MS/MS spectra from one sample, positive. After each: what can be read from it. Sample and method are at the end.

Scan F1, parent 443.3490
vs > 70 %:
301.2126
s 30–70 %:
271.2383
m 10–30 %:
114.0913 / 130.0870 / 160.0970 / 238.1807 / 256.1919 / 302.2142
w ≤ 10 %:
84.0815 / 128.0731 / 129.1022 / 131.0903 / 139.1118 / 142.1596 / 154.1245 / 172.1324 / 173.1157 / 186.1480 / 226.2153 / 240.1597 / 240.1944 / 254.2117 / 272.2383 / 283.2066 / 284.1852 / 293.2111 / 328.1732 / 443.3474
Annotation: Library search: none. Tentative formulas, best first: C24H47N2O5+ 0.19. Small ions: 142.1596 C9H20N+, 84.0815 C5H10N+. RT = 265 s

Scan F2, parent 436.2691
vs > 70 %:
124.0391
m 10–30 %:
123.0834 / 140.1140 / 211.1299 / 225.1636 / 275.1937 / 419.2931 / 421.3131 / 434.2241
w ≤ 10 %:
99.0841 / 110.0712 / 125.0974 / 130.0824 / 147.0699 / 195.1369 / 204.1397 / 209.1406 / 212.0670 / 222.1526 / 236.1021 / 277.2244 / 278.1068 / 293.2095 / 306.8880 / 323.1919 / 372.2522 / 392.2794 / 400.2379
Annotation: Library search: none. Tentative formulas, best first: C21H42NO6S+ 0.11. Small ions: 125.0974 C8H13O+. RT = 259 s

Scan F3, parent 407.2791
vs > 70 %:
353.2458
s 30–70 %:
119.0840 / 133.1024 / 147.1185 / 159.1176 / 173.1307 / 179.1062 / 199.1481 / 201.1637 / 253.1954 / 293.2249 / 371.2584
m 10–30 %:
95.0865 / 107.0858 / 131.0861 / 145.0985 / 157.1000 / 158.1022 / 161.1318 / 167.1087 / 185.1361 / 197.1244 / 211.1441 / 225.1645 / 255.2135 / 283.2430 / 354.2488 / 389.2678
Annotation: Composition C24H39O5+; not identified further. A better scan would help confirm this. Estimated probability 0.95. RT = 260 s.
Fragment ions: 95.0865 C7H11+; 107.0858 C8H11+; 119.0840 C9H11+; 131.0861 C10H11+; 133.1024 C10H13+; 157.1000 C12H13+; 159.1176 C12H15+; 161.1318 C12H17+; 173.1307 C13H17+; 179.1062 C11H15O2+; 199.1481 C15H19+; 201.1637 C15H21+; 283.2430 C21H31+; 293.2249 C22H29+; 353.2458 C24H33O2+; 371.2584 C24H35O3+; 389.2678 C24H37O4+

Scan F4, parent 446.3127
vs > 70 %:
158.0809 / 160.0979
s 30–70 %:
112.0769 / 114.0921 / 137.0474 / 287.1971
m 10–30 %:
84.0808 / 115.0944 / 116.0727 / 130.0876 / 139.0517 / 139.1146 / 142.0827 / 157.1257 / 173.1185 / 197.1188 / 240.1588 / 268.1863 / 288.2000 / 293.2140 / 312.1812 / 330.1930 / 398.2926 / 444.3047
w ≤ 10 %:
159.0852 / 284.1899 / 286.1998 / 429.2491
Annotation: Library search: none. No confident formula. Small ions: 130.0876 C6H12NO2+, 112.0769 C6H10NO+, 84.0808 C5H10N+. RT = 269 s

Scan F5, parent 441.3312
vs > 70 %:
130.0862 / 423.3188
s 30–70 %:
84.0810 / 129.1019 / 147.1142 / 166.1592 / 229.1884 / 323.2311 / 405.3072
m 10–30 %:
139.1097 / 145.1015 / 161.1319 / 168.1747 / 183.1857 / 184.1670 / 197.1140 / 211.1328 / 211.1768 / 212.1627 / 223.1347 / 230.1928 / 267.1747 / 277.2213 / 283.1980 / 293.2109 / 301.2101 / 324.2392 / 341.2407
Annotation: Ion formula probably C24H45N2O5+. Estimated probability 0.69. RT = 277 s.
Fragment ions: 84.0810 C5H10N+; 129.1019 C6H13N2O+; 130.0862 C6H12NO2+; 139.1097 C9H15O+; 145.1015 C11H13+; 161.1319 C12H17+; 166.1592 C11H20N+; 168.1747 C11H22N+; 183.1857 C11H23N2+; 184.1670 C11H22NO+; 197.1140 C6H17N2O5+; 211.1328 C12H19O3+; 212.1627 C12H22NO2+; 229.1884 C12H25N2O2+; 283.1980 C15H27N2O3+; 293.2109 C18H29O3+; 301.2101 C15H29N2O4+; 323.2311 C18H31N2O3+; 341.2407 C18H33N2O4+; 405.3072 C24H41N2O3+; 423.3188 C24H43N2O4+

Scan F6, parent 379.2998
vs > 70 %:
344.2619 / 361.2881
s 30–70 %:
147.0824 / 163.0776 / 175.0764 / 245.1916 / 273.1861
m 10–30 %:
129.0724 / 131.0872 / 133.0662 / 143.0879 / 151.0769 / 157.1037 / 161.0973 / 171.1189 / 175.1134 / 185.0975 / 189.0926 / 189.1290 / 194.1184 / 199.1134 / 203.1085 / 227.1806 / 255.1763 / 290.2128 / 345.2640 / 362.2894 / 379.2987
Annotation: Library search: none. No confident formula. Losses from the precursor: H2O to 361.2881, H2O + NH3 to 344.2619. RT = 289 s

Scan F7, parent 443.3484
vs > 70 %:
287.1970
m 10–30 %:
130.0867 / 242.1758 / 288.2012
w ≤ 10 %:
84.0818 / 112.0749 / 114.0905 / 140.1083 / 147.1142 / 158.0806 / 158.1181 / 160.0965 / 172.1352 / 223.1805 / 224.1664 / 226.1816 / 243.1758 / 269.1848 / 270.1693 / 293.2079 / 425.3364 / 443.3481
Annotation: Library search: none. Tentative formulas, best first: C24H47N2O5+ 0.28. Small ions: 84.0818 C5H10N+. RT = 269 s

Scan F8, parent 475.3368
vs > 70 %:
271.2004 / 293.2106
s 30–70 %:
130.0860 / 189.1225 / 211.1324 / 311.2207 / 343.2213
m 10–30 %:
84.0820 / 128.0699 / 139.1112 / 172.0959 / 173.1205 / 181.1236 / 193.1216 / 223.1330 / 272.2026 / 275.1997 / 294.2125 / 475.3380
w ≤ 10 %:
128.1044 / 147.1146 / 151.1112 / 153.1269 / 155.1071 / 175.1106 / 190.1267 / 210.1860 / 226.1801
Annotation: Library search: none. No confident formula. Small ions: 84.0820 C5H10N+. RT = 232 s

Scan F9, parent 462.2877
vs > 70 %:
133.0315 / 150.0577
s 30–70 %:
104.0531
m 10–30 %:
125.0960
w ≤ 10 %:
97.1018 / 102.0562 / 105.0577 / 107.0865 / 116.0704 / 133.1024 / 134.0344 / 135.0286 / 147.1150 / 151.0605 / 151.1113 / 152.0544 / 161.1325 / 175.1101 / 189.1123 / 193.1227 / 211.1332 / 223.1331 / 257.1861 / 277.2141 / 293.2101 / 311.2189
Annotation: Ion formula probably C23H44NO6S+. Estimated probability 0.52. RT = 232 s.
Fragment ions: 97.1018 C7H13+; 102.0562 C4H8NO2+; 104.0531 C4H10NS+; 125.0960 C8H13O+; 133.0315 C5H9O2S+; 150.0577 C5H12NO2S+; 189.1123 C9H17O4+; 211.1332 C12H19O3+; 277.2141 C18H29O2+

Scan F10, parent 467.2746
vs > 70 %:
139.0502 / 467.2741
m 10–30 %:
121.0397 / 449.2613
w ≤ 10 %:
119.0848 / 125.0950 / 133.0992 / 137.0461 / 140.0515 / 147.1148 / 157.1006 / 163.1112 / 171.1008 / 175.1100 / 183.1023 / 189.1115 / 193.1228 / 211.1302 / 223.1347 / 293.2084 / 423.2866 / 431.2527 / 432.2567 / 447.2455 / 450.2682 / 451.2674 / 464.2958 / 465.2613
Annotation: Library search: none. Tentative formulas, best first: C24H39N2O7+ 0.26. Losses from the precursor: H2O to 449.2613. RT = 258 s

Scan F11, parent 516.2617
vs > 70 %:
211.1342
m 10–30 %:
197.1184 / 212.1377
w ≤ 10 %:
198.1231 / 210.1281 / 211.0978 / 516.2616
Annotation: Ion formula probably C28H38NO8+. A better scan would help confirm this. Estimated probability 0.54. RT = 265 s.
Fragment ions: 197.1184 C11H17O3+; 210.1281 C15H16N+; 516.2616 precursor

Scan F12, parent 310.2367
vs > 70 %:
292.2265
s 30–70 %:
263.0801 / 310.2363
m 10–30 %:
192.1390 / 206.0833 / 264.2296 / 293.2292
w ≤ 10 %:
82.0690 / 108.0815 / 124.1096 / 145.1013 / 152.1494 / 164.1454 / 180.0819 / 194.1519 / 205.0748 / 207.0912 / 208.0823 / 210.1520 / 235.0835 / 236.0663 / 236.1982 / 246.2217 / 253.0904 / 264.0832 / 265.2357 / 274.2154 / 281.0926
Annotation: C18H32NO3+; most likely C18H31NO3 as [M+H]+. No structure assigned. A better scan would help confirm this. Estimated probability 0.71. RT = 246 s.
Fragment ions: 192.1390 C12H18NO+; 194.1519 C12H20NO+; 236.1982 C15H26NO+; 264.2296 C17H30NO+; 274.2154 C18H28NO+; 292.2265 C18H30NO2+; 310.2363 precursor

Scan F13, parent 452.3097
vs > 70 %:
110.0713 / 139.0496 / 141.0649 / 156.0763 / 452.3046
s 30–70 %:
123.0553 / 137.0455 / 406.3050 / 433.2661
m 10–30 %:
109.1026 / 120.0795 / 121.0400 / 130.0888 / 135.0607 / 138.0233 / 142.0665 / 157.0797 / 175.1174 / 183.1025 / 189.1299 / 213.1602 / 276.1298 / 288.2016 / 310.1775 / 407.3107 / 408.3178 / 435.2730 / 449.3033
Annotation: Ion formula probably C24H42N3O5+. Estimated probability 0.87. RT = 276 s.
Fragment ions: 109.1026 C8H13+; 110.0713 C5H8N3+; 120.0795 C8H10N+; 121.0400 C6H5N2O+; 123.0553 C6H7N2O+; 137.0455 C4H9O5+; 139.0496 C6H7N2O2+; 141.0649 C6H9N2O2+; 156.0763 C6H10N3O2+; 183.1025 C10H15O3+; 213.1602 C11H21N2O2+; 310.1775 C15H24N3O4+; 406.3050 C23H40N3O3+; 408.3178 C23H42N3O3+

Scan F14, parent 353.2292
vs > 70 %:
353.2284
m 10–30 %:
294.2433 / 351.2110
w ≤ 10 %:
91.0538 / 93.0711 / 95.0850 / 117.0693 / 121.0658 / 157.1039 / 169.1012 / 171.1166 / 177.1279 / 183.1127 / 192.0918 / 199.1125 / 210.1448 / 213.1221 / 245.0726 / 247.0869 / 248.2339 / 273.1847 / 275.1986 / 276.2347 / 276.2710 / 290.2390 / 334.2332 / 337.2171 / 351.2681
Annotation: Composition C20H33O5+; not identified further. A better scan would help confirm this. RT = 282 s

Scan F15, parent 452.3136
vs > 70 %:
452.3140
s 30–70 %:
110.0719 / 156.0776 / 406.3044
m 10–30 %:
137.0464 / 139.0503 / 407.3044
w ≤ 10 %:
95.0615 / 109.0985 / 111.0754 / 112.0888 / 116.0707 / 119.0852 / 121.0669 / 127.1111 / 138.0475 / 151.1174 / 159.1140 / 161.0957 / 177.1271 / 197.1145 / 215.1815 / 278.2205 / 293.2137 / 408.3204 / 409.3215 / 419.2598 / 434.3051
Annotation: C24H42N3O5+; most likely C24H41N3O5 as [M+H]+. No structure assigned. A better scan would help confirm this. Estimated probability 0.73. RT = 270 s.
Fragment ions: 95.0615 C5H7N2+; 110.0719 C5H8N3+; 116.0707 C5H10NO2+; 119.0852 C9H11+; 127.1111 C8H15O+; 139.0503 C6H7N2O2+; 159.1140 C7H15N2O2+; 161.0957 C11H13O+; 177.1271 C12H17O+; 278.2205 C16H28N3O+; 406.3044 C23H40N3O3+; 408.3204 C23H42N3O3+; 452.3140 precursor

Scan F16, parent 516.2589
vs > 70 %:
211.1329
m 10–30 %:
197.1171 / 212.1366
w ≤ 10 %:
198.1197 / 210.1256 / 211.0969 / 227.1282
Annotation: Ion formula probably C28H38NO8+. A better scan would help confirm this. Estimated probability 0.69. RT = 256 s.
Fragment ions: 197.1171 C11H17O3+; 210.1256 C15H16N+; 211.0969 C11H15O4+; 211.1329 C12H19O3+

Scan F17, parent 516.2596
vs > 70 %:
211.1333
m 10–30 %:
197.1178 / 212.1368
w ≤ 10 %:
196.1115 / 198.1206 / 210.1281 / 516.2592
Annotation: Ion formula probably C28H38NO8+. A better scan would help confirm this. Estimated probability 0.66. RT = 259 s.
Fragment ions: 197.1178 C11H17O3+; 210.1281 C15H16N+; 211.1333 C12H19O3+; 516.2592 precursor

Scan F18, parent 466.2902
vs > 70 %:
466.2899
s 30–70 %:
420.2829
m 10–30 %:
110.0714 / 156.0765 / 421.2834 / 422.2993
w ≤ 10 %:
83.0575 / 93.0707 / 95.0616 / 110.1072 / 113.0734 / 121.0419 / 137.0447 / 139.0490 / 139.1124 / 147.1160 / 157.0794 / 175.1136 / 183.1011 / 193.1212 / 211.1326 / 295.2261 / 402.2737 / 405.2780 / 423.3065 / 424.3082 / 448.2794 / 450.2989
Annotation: Ion formula probably C24H40N3O6+. Estimated probability 0.69. RT = 248 s.
Fragment ions: 95.0616 C5H7N2+; 110.0714 C5H8N3+; 139.0490 C6H7N2O2+; 139.1124 C9H15O+; 156.0765 C6H10N3O2+; 193.1212 C12H17O2+; 402.2737 C23H36N3O3+; 420.2829 C23H38N3O4+; 422.2993 C23H40N3O4+; 448.2794 C24H38N3O5+; 466.2899 precursor

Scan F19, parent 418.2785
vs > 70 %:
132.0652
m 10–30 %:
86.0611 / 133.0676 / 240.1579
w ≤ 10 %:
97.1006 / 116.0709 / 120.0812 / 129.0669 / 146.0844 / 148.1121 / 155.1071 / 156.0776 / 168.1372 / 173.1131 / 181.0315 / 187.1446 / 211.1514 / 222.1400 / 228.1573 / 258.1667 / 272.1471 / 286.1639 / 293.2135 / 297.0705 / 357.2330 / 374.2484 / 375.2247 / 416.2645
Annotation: Ion formula probably C21H40NO7+. A better scan would help confirm this. Estimated probability 0.76. RT = 244 s.
Fragment ions: 86.0611 C4H8NO+; 97.1006 C7H13+; 116.0709 C5H10NO2+; 120.0812 C8H10N+; 132.0652 C5H10NO3+; 148.1121 C10H14N+; 168.1372 C10H18NO+; 228.1573 C12H22NO3+; 240.1579 C13H22NO3+; 258.1667 C13H24NO4+; 272.1471 C13H22NO5+; 286.1639 C14H24NO5+; 293.2135 C18H29O3+

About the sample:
Species: Mus musculus
Mass spectrometer: impact
Study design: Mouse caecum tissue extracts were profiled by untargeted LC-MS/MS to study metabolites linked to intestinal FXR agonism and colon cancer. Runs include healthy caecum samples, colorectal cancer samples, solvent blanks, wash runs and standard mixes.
Health: healthy
Method: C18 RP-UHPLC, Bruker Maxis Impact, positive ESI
Extract: methanol-water (1:1)
Material: caecum tissue
Title: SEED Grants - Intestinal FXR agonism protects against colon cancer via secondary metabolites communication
